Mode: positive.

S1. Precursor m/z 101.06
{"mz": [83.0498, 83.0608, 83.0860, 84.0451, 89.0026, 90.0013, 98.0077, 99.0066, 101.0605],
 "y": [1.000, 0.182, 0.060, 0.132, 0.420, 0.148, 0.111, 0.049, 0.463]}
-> No confident match or formula. Observed at 4 s.

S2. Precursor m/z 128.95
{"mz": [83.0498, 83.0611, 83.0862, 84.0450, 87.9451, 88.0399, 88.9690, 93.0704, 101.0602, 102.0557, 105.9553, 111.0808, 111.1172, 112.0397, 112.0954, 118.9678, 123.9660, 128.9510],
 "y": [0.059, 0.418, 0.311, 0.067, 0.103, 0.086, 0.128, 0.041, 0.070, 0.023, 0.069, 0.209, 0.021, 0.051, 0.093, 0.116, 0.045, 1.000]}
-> Reads as inorganic or metal-containing ion. This scan alone may not settle the call. Confidence 0.77. Observed at 5 s.

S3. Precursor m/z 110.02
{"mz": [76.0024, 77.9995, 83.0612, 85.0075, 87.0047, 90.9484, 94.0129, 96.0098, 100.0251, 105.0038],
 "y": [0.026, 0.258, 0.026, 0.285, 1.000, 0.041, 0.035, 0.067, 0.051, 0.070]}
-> Reads as magnesium adduct ion (MgC2H4N3O+). Confidence 0.92. Observed at 5 s.

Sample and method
Acquired on: Q Exactive
Preparation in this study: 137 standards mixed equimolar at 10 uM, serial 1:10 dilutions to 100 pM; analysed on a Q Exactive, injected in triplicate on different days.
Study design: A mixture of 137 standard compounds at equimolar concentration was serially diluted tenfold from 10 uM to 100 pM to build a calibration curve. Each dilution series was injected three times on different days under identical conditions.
Run type: standard
Dose: 10 nM
Method: Q Exactive
Material: mixture of 137 standard compounds
Title: 137 Standarts QE No Background
